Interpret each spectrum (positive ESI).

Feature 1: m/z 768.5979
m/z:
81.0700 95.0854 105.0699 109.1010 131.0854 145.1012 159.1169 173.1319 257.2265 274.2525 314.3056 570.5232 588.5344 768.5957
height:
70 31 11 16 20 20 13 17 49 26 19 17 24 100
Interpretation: Mass differences fit C6H12O6 to 588.5344. Small ions: 173.1319 C13H17+, 159.1169 C12H15+, 145.1012 C11H13+, 131.0854 C10H11+, 109.1010 C8H13+, 105.0699 C8H9+, 95.0854 C7H11+, 81.0700 C6H9+. tR 10.6 min.

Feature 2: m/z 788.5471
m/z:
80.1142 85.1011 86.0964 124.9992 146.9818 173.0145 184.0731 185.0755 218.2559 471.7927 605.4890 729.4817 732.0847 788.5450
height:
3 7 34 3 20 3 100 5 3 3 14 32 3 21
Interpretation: Small ions: 86.0964 C5H12N+, 85.1011 C6H13+. tR 9.7 min.

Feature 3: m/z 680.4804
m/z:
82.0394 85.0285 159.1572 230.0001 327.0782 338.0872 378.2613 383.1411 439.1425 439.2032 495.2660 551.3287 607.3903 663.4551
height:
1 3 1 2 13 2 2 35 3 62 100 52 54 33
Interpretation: Likely Tris(2,4-di-tert-butylphenyl)phosphate, CC(C)(C)c1ccc(OP(=O)(Oc2ccc(C(C)(C)C)cc2C(C)(C)C)Oc2ccc(C(C)(C)C)cc2C(C)(C)C)c(C(C)(C)C)c1 (C42H63O4P, [M+NH4]+). Estimated probability 0.84. tR 11.7 min.
Ranked candidates for C42H63O4P [M+NH4]+: Tris(2,4-di-tert-butylphenyl)phosphate, CC(C)(C)c1ccc(OP(=O)(Oc2ccc(C(C)(C)C)cc2C(C)(C)C)Oc2ccc(C(C)(C)C)cc2C(C)(C)C)c(C(C)(C)C)c1 84% | other 16%
Annotated peaks: 663.4551 C42H64O4P+ loss of NH3 | 607.3903 C38H56O4P+ loss of C4H11N | 551.3287 C34H48O4P+ loss of C8H19N | 495.2660 C30H40O4P+ loss of C12H27N | 439.2032 C26H32O4P+ | 383.1411 C22H24O4P+ | 327.0782 C18H16O4P+

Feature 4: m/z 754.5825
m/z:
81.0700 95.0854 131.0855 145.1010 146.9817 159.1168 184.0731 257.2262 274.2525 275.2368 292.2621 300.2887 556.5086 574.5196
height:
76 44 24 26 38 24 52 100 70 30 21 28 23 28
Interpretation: Formula candidates: C43H80NO9+ 0.88. Top candidate: [M+H]+ of C43H79NO9. Assuming C43H80NO9+: assigned ions: 574.5196 C37H68NO3+, 556.5086 C37H66NO2+, 300.2887 C18H38NO2+, 292.2621 C19H34NO+, 275.2368 C19H31O+, 274.2525 C19H32N+, 257.2262 C19H29+, 159.1168 C12H15+, 145.1010 C11H13+, 131.0855 C10H11+, 95.0854 C7H11+, 81.0700 C6H9+. Mass differences fit C6H12O6 to 574.5196. tR 10.1 min.

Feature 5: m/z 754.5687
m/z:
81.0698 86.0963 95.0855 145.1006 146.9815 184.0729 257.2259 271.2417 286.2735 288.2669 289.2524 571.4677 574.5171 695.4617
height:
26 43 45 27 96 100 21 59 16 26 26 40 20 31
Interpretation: Formula candidates: C41H82NNaO7P+ 0.12. Small ions: 145.1006 C11H13+, 95.0855 C7H11+, 86.0963 C5H12N+, 81.0698 C6H9+. tR 10.0 min.

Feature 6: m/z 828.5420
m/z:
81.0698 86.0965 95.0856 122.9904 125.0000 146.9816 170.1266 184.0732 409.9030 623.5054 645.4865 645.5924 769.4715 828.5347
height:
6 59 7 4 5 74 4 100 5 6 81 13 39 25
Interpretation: Small ions: 95.0856 C7H11+, 86.0965 C5H12N+, 81.0698 C6H9+. tR 9.2 min.

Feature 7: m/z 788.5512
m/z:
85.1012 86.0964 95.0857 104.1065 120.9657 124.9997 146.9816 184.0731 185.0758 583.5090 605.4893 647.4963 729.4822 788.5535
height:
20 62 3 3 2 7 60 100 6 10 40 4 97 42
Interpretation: Tentative composition C44H80NNaO7P+. Estimated probability 0.89. tR 9.4 min.
Annotated peaks: 788.5535 C44H80NNaO7P+ precursor | 729.4822 C41H71NaO7P+ loss of C3H9N | 583.5090 C39H67O3+ | 146.9816 C2H5NaO4P+ | 86.0964 C5H12N+ | 85.1012 C6H13+

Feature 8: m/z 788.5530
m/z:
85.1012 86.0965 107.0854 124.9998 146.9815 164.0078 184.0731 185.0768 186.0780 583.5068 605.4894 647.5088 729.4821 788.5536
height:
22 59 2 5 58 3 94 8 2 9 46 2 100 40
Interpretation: Tentative composition C44H80NNaO7P+. Estimated probability 0.89. tR 9.5 min.
Annotated peaks: 788.5536 C44H80NNaO7P+ precursor | 729.4821 C41H71NaO7P+ loss of C3H9N | 146.9815 C2H5NaO4P+ | 86.0965 C5H12N+ | 85.1012 C6H13+

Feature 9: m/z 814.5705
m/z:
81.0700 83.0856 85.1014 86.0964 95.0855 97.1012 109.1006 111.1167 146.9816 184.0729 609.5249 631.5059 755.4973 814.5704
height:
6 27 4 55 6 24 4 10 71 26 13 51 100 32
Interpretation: Probably PC O-38:6, C46H82NO7P, as [M+Na]+. Estimated probability 0.88. tR 9.8 min.
Annotated peaks: 814.5704 C46H82NNaO7P+ precursor | 755.4973 C43H73NaO7P+ loss of C3H9N | 609.5249 C41H69O3+ | 146.9816 C2H5NaO4P+ | 111.1167 C8H15+ | 109.1006 C8H13+ | 97.1012 C7H13+ | 95.0855 C7H11+ | 86.0964 C5H12N+ | 83.0856 C6H11+ | 81.0700 C6H9+

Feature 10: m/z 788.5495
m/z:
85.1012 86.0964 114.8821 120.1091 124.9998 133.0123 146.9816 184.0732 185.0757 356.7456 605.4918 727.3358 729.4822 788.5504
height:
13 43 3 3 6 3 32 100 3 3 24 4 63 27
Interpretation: Small ions: 86.0964 C5H12N+, 85.1012 C6H13+. tR 9.7 min.

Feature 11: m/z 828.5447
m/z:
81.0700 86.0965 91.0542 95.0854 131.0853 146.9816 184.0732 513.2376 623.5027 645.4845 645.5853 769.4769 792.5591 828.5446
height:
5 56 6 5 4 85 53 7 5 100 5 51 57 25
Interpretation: Tentatively the lipid PC 40:10 (C48H76NO8P, [M+H]+). The selected precursor is its M+2 isotope peak. Estimated probability 0.65. tR 9.1 min.

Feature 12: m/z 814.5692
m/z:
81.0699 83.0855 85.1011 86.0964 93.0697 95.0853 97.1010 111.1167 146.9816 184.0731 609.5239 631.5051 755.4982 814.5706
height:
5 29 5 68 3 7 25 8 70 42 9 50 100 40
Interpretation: Probably PC O-38:6, C46H82NO7P, as [M+Na]+. Estimated probability 0.88. tR 9.5 min.
Annotated peaks: 814.5706 C46H82NNaO7P+ precursor | 755.4982 C43H73NaO7P+ loss of C3H9N | 146.9816 C2H5NaO4P+ | 111.1167 C8H15+ | 97.1010 C7H13+ | 95.0853 C7H11+ | 86.0964 C5H12N+ | 85.1011 C6H13+ | 83.0855 C6H11+ | 81.0699 C6H9+

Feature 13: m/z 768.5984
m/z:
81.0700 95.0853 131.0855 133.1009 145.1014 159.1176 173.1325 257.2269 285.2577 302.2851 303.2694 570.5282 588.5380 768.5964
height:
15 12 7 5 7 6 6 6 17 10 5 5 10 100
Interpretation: Small ions: 173.1325 C13H17+, 145.1014 C11H13+, 133.1009 C10H13+, 131.0855 C10H11+, 95.0853 C7H11+, 81.0700 C6H9+. tR 10.5 min.

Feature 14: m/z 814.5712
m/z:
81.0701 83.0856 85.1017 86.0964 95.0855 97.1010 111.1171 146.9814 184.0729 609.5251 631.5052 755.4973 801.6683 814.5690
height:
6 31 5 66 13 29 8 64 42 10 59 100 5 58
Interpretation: Probably PC O-38:6, C46H82NO7P, as [M+Na]+. Estimated probability 0.88. tR 10.0 min.
Annotated peaks: 814.5690 C46H82NNaO7P+ precursor | 755.4973 C43H73NaO7P+ loss of C3H9N | 609.5251 C41H69O3+ | 146.9814 C2H5NaO4P+ | 111.1171 C8H15+ | 97.1010 C7H13+ | 95.0855 C7H11+ | 86.0964 C5H12N+ | 85.1017 C6H13+ | 83.0856 C6H11+ | 81.0701 C6H9+

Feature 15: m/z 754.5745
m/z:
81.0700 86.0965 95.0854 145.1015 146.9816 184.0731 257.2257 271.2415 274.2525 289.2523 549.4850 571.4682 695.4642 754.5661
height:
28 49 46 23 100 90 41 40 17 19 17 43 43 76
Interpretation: Formula candidates: C41H82NNaO7P+ 0.09. Small ions: 145.1015 C11H13+, 95.0854 C7H11+, 86.0965 C5H12N+, 81.0700 C6H9+. tR 10.0 min.

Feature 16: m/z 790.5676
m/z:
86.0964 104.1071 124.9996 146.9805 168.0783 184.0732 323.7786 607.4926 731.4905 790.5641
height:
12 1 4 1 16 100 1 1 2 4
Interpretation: Tentative composition C44H82NNaO7P+. Class: Glycerophospholipids. Estimated probability 0.56. tR 9.2 min.
Annotated peaks: 790.5641 C44H82NNaO7P+ precursor | 86.0964 C5H12N+

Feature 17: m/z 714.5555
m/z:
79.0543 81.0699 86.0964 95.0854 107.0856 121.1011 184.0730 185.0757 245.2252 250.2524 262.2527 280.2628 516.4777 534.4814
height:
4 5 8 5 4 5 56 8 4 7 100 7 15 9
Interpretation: Small ions: 95.0854 C7H11+, 86.0964 C5H12N+. tR 9.5 min.

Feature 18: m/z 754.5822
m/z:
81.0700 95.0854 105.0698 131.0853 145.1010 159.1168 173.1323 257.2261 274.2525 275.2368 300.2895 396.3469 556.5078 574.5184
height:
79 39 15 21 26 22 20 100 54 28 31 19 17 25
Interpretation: Probably HexCer 37:3;O3, C43H79NO9, as [M+H]+. Estimated probability 0.79. tR 10.2 min.
Annotated peaks: 574.5184 C37H68NO3+ loss of C6H12O6 | 556.5078 C37H66NO2+ loss of C6H14O7 | 396.3469 C24H46NO3+ | 300.2895 C18H38NO2+ | 275.2368 C19H31O+ | 274.2525 C19H32N+ | 257.2261 C19H29+ | 173.1323 C13H17+ | 159.1168 C12H15+ | 145.1010 C11H13+ | 131.0853 C10H11+ | 105.0698 C8H9+ | 95.0854 C7H11+ | 81.0700 C6H9+

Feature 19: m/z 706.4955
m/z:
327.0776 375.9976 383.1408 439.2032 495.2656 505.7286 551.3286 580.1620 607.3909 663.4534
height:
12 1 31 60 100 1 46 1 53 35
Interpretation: Formula candidates: C44H69NO4P+ 0.15. tR 11.7 min.

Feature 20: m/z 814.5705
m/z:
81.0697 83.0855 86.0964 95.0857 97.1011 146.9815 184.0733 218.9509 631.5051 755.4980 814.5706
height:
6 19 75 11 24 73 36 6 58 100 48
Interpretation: Probably PC O-38:6, C46H82NO7P, as [M+Na]+. Estimated probability 0.88. tR 10.1 min.
Annotated peaks: 814.5706 C46H82NNaO7P+ precursor | 755.4980 C43H73NaO7P+ loss of C3H9N | 146.9815 C2H5NaO4P+ | 97.1011 C7H13+ | 95.0857 C7H11+ | 86.0964 C5H12N+ | 83.0855 C6H11+ | 81.0697 C6H9+

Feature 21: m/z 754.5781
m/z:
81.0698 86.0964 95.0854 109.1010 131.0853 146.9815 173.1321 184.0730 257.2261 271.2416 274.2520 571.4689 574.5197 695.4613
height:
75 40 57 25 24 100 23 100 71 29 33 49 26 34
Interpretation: Small ions: 173.1321 C13H17+, 131.0853 C10H11+, 109.1010 C8H13+, 95.0854 C7H11+, 86.0964 C5H12N+, 81.0698 C6H9+. tR 10.1 min.

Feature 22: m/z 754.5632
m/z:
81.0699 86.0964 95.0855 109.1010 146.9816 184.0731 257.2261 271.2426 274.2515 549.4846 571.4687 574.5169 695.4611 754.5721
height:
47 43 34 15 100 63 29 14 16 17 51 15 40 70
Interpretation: Small ions: 109.1010 C8H13+, 95.0855 C7H11+, 86.0964 C5H12N+, 81.0699 C6H9+. tR 10.0 min.

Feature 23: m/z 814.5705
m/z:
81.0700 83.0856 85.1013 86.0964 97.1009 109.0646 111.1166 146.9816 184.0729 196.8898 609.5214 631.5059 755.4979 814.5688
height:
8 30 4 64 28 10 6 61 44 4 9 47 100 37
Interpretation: Probably PC O-38:6, C46H82NO7P, as [M+Na]+. Estimated probability 0.88. tR 9.9 min.
Annotated peaks: 814.5688 C46H82NNaO7P+ precursor | 755.4979 C43H73NaO7P+ loss of C3H9N | 146.9816 C2H5NaO4P+ | 111.1166 C8H15+ | 109.0646 C7H9O+ | 97.1009 C7H13+ | 86.0964 C5H12N+ | 85.1013 C6H13+ | 83.0856 C6H11+ | 81.0700 C6H9+

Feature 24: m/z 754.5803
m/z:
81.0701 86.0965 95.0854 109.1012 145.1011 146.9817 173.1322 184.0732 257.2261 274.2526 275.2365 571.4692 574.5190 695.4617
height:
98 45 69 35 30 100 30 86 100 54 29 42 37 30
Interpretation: Mass differences fit C6H12O6 to 574.5190. Small ions: 173.1322 C13H17+, 145.1011 C11H13+, 109.1012 C8H13+, 95.0854 C7H11+, 86.0965 C5H12N+, 81.0701 C6H9+. tR 10.1 min.

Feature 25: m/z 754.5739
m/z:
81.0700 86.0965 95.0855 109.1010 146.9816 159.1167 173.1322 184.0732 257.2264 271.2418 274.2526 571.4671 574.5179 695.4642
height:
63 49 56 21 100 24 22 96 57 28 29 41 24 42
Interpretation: Formula candidates: C41H82NNaO7P+ 0.11. Small ions: 173.1322 C13H17+, 159.1167 C12H15+, 109.1010 C8H13+, 95.0855 C7H11+, 86.0965 C5H12N+, 81.0700 C6H9+. tR 10.1 min.

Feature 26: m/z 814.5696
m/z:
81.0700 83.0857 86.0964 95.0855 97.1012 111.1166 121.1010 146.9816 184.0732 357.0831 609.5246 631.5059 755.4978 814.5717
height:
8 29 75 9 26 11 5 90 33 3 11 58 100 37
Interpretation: Probably PC O-38:6, C46H82NO7P, as [M+Na]+. Estimated probability 0.88. tR 9.6 min.
Annotated peaks: 814.5717 C46H82NNaO7P+ precursor | 755.4978 C43H73NaO7P+ loss of C3H9N | 609.5246 C41H69O3+ | 146.9816 C2H5NaO4P+ | 121.1010 C9H13+ | 111.1166 C8H15+ | 97.1012 C7H13+ | 95.0855 C7H11+ | 86.0964 C5H12N+ | 83.0857 C6H11+ | 81.0700 C6H9+

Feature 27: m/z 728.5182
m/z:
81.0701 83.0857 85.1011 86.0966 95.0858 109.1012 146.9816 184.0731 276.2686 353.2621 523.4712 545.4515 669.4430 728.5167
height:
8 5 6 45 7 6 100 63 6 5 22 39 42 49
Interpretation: Likely formula C38H76NO8P ([M+Na]+, ion C38H76NNaO8P+). Estimated probability 0.78. tR 9.7 min.
Annotated peaks: 728.5167 C38H76NNaO8P+ precursor | 669.4430 C35H67NaO8P+ loss of C3H9N | 545.4515 C33H62NaO4+ loss of C5H14NO4P | 276.2686 C19H34N+ | 146.9816 C2H5NaO4P+ | 109.1012 C8H13+ | 95.0858 C7H11+ | 86.0966 C5H12N+ | 85.1011 C6H13+ | 83.0857 C6H11+ | 81.0701 C6H9+

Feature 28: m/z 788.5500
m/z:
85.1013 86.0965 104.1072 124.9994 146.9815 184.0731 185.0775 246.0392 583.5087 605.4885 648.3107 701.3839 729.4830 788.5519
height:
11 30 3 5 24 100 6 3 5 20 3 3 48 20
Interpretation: Small ions: 86.0965 C5H12N+, 85.1013 C6H13+. tR 9.6 min.

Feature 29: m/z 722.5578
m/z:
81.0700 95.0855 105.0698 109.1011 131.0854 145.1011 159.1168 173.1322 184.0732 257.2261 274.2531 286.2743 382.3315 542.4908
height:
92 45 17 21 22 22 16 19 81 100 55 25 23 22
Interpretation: Small ions: 173.1322 C13H17+, 159.1168 C12H15+, 145.1011 C11H13+, 131.0854 C10H11+, 109.1011 C8H13+, 105.0698 C8H9+, 95.0855 C7H11+, 81.0700 C6H9+. tR 9.8 min.

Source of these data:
Organism: Tunicata
Instrument: 6545 Q-TOF LC/MS
Preparation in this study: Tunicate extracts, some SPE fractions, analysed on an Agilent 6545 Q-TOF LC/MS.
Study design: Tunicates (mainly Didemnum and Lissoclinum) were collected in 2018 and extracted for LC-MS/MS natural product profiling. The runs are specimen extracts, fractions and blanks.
Material: tunicate
Method: Agilent 6545 Q-TOF LC/MS
Dataset: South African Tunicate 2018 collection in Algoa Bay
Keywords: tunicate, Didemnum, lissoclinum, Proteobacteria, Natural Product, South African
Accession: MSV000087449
